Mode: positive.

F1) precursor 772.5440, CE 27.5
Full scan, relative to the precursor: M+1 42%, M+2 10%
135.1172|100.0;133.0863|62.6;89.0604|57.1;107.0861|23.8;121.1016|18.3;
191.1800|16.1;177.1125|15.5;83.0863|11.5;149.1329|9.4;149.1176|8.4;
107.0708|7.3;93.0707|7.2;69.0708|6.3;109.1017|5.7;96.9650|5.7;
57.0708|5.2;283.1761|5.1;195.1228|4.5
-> Tentative composition C38H78NO14+. This spectrum alone may not be enough to confirm it. Elutes at 4 s.
Fragment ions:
- 57.0708 C4H9+
- 69.0708 C5H9+
- 83.0863 C6H11+
- 89.0604 C4H9O2+
- 93.0707 C7H9+
- 107.0708 C4H11O3+
- 107.0861 C8H11+
- 109.1017 C8H13+
- 133.0863 C6H13O3+
- 177.1125 C8H17O4+
- 191.1800 C14H23+
- 195.1228 C8H19O5+
- 283.1761 C12H27O7+

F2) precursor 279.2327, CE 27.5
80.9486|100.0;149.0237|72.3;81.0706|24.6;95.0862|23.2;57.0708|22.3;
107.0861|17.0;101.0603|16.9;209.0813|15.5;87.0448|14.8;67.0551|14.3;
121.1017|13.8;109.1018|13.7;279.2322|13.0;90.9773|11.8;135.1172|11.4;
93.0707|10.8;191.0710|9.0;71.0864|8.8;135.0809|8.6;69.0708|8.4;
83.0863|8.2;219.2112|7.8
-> Tentative composition C18H31O2+. The spectrum may be mixed. Elutes at 5 s.

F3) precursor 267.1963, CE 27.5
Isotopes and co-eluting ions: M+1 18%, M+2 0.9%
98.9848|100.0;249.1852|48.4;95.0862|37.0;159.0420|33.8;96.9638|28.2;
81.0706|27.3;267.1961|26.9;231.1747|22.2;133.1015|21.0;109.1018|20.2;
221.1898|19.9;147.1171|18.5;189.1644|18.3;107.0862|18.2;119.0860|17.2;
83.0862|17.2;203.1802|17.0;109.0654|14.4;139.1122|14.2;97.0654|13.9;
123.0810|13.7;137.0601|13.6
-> Ion formula C16H27O3+; adduct and structure open. Elutes at 5 s.
Fragment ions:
- 81.0706 C6H9+
- 83.0862 C6H11+
- 95.0862 C7H11+
- 97.0654 C6H9O+
- 107.0862 C8H11+
- 109.0654 C7H9O+
- 109.1018 C8H13+
- 119.0860 C9H11+
- 123.0810 C8H11O+
- 133.1015 C10H13+
- 137.0601 C8H9O2+
- 139.1122 C9H15O+
- 147.1171 C11H15+
- 189.1644 C14H21+
- 203.1802 C15H23+
- 231.1747 C16H23O+
- 249.1852 C16H25O2+
- 267.1961 C16H27O3+ precursor

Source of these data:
Sample origin: Homo sapiens
Mass spectrometer: Thermo Q Exactive Orbitrap
Clinical group: healthy
Material: adipose tissue
Extract: hexane phase (neutral lipids)
Sample: extraction phase: HEX; sample source: Gluteal WAT; chromatography: Reversed phase; Thermo Accucore C18 (150 x 2.1mm,2.6um)
Project: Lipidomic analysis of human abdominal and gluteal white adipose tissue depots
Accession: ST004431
